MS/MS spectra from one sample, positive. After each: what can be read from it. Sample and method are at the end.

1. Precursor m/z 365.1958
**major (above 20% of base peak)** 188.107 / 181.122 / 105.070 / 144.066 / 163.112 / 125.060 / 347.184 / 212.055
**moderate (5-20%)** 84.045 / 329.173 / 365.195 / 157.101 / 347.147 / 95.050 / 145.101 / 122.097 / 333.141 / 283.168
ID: Small ions: 163.112 C11H15O+, 157.101 C12H13+, 144.066 C6H10NO3+, 125.060 C7H9O2+, 122.097 C8H12N+, 105.070 C8H9+, 95.050 C6H7O+, 84.045 C4H6NO+. Possible markers: 84.045 (glutamate or glutamine fragment). No formula scored well. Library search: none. It comes off at 6.1 min.

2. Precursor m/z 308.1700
**major (above 20% of base peak)** 101.060 [C5H9O2+] / 119.070 [C5H11O3+] / 87.045 [C4H7O2+] / 155.070 [C8H11O3+] / 205.107 [C9H17O5+] / 173.081 [C8H13O4+]
**moderate (5-20%)** 187.096 [C9H15O4+] / 191.091 [C8H15O5+] / 105.055 [C4H9O3+]
**minor (below 5%)** 259.118 / 290.140
ID: Tentatively COC(=O)CC(C)OC(=O)CC(C)OC(=O)CC(C)O (C13H22O7, [M+NH4]+). Class: Carboxylic acids and derivatives. It comes off at 6.2 min.
Possible structures for C13H22O7 [M+NH4]+ (probability): COC(=O)CC(C)OC(=O)CC(C)OC(=O)CC(C)O, p=51%; other, p=49%

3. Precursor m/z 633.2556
**major (above 20% of base peak)** 633.254 [C33H37N4O9+ (precursor)] / 494.192 [C26H28N3O7+] / 450.193 [C29H26N2O3+•] / 615.276
**moderate (5-20%)** 571.294 / 86.097 [C5H12N+] / 390.181 [C23H24N3O3+]
**minor (below 5%)** 116.071 [C5H10NO2+] / 120.081 [C8H10N+] / 450.247 / 122.060 [C7H8NO+] / 422.207 [C24H28N3O4+] / 84.045 [C4H6NO+] / 84.081 [C5H10N+] / 136.076 [C8H10NO+] / 129.102 [C6H13N2O+] / 173.129 [C8H17N2O2+] / 434.163
ID: Best ion formula, uncertain: C33H37N4O9+. This scan alone may not settle the call. It comes off at 6.2 min.

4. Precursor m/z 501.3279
**major (above 20% of base peak)** 257.149 [C12H21N2O4+] / 229.155 [C11H21N2O3+] / 86.097 [C5H12N+] / 116.071 [C5H10NO2+] / 146.118 [C7H16NO2+] / 245.186 [C12H25N2O3+] / 197.128 [C10H17N2O2+] / 271.165 [C13H23N2O4+] / 215.139 [C10H19N2O3+] / 243.134 [C11H19N2O4+]
**moderate (5-20%)** 185.165 [C10H21N2O+] / 356.218 [C17H30N3O5+] / 84.045 [C4H6NO+] / 152.107 [C9H14NO+] / 213.160 [C11H21N2O2+] / 184.133 [C10H18NO2+] / 211.144 [C11H19N2O2+] / 259.201 [C13H27N2O3+]
ID: Ion C24H45N4O7+, likely [M+H]+ of C24H44N4O7; structure open. It comes off at 6.3 min.

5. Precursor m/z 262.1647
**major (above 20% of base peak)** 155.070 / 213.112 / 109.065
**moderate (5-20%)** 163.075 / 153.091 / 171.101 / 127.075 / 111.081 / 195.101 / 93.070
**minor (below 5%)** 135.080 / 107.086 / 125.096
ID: Ion C12H24NO5+, likely [M+NH4]+ of C12H20O5; structure open. Much of the strong signal is not assigned to this ion. It comes off at 6.4 min.

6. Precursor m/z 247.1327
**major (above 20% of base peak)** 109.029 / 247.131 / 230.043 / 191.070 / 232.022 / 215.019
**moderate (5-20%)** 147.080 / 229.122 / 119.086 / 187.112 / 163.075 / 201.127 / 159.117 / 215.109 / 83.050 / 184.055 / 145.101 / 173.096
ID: Neutral losses: H2O to 229.122, C4H8 to 191.070, C2H4O2 to 187.112. Small ions: 159.117 C12H15+, 119.086 C9H11+, 109.029 C6H5O2+. No formula scored well. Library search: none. It comes off at 6.5 min.

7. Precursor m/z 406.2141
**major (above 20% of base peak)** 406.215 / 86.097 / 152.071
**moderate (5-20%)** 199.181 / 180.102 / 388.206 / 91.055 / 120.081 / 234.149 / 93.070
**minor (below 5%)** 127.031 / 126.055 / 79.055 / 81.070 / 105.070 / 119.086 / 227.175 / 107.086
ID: Small ions: 152.071 C8H10NO2+, 126.055 C6H8NO2+, 120.081 C8H10N+, 119.086 C9H11+, 107.086 C8H11+, 105.070 C8H9+, 93.070 C7H9+, 91.055 C7H7+, 86.097 C5H12N+. Possible markers: 120.081 (phenylalanine immonium), 91.055 (benzyl or tropylium), 86.097 (leucine or isoleucine immonium). No formula scored well. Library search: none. It comes off at 6.5 min.

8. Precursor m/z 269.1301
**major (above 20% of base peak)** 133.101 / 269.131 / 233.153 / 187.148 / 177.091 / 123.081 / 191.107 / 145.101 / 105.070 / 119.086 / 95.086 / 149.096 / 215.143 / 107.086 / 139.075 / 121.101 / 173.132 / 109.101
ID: Neutral losses: HCl to 233.153. Small ions: 173.132 C13H17+, 149.096 C10H13O+, 123.081 C8H11O+, 119.086 C9H11+, 109.101 C8H13+, 107.086 C8H11+, 105.070 C8H9+, 95.086 C7H11+. Formula candidates: C15H22ClO2+, score 0.24. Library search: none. It comes off at 6.6 min.

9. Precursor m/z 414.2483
**major (above 20% of base peak)** 181.122 [C11H17O2+] / 163.112 [C11H15O+]
**moderate (5-20%)** 125.060 [C7H9O2+] / 347.185 [C20H27O5+ loss of CH9NO2]
**minor (below 5%)** 329.174
ID: Ion C21H36NO7+, likely [M+NH4]+ of C21H32O7; structure open. It comes off at 6.6 min.

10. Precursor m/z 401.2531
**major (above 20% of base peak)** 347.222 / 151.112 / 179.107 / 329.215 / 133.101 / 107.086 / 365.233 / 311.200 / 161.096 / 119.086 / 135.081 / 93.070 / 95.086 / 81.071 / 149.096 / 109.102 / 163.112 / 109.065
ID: Neutral losses: 2 H2O to 365.233, 3 H2O to 347.222. Small ions: 163.112 C11H15O+, 151.112 C10H15O+, 149.096 C10H13O+, 119.086 C9H11+, 109.102 C8H13+, 109.065 C7H9O+, 107.086 C8H11+, 95.086 C7H11+, 93.070 C7H9+. No formula scored well. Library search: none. It comes off at 6.7 min.

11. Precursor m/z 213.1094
**major (above 20% of base peak)** 213.110 [C9H18NaO4+ (precursor)] / 137.096 [C9H13O+ loss of H5NaO3] / 121.101
**moderate (5-20%)** 195.138 / 139.075 [C8H11O2+ loss of CH7NaO2] / 109.101 [C8H13+] / 177.127 / 149.132 / 111.081 [C7H11O+] / 107.086 [C8H11+] / 135.081 / 93.070 [C7H9+] / 153.091 [C9H13O2+ loss of H5NaO2] / 119.086 [C9H11+ loss of H7NaO4] / 135.117
**minor (below 5%)** 181.086 / 97.065 [C6H9O+] / 125.096 [C8H13O+ loss of CH5NaO3]
ID: Best ion formula, uncertain: C9H18NaO4+. It comes off at 6.7 min.

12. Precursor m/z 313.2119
**major (above 20% of base peak)** 86.097 [C5H12N+] / 210.112 [C11H16NO3+] / 170.117 [C9H16NO2+] / 132.102 [C6H14NO2+] / 100.112 [C6H14N+]
**moderate (5-20%)** 88.076 [C4H10NO+] / 267.171 [C14H23N2O3+ loss of C2H6O] / 182.154 [C11H20NO+] / 146.117 [C7H16NO2+] / 98.060 [C5H8NO+]
**minor (below 5%)** 147.080 [C10H11O+] / 211.115 / 178.086 / 153.091 / 257.117 / 109.065 / 93.070 / 95.086
ID: Best ion formula, uncertain: C16H29N2O4+. It comes off at 6.7 min.

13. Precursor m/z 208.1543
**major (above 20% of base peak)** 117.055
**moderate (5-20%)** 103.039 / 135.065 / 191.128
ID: Ion C9H22NO4+, likely [M+NH4]+ of C9H18O4; structure open. Much of the strong signal is not assigned to this ion. It comes off at 6.8 min.

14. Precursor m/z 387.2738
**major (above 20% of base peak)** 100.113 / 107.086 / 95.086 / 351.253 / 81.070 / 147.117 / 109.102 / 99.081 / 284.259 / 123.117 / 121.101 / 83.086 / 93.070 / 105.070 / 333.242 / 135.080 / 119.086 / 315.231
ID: Neutral losses: 2 H2O to 351.253, 3 H2O to 333.242. Small ions: 147.117 C11H15+, 123.117 C9H15+, 119.086 C9H11+, 109.102 C8H13+, 107.086 C8H11+, 105.070 C8H9+, 100.113 C6H14N+, 99.081 C6H11O+, 95.086 C7H11+, 93.070 C7H9+. No formula scored well. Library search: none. It comes off at 6.8 min.

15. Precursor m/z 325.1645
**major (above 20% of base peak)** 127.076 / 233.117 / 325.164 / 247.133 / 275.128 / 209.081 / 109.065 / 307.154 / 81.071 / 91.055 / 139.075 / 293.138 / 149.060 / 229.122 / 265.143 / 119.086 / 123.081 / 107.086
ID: Neutral losses: H2O to 307.154, CH4O to 293.138, C2H4O2 to 265.143. Small ions: 139.075 C8H11O2+, 127.076 C7H11O2+, 123.081 C8H11O+, 119.086 C9H11+, 109.065 C7H9O+, 107.086 C8H11+, 91.055 C7H7+. Possible markers: 91.055 (benzyl or tropylium). No formula scored well. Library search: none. It comes off at 6.8 min.

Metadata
Source given for the study: environmental samples
Mass spectrometer: Q Exactive
Extract: PPL solid-phase extraction
Method: positive mode
Material: seawater dissolved organic matter
Data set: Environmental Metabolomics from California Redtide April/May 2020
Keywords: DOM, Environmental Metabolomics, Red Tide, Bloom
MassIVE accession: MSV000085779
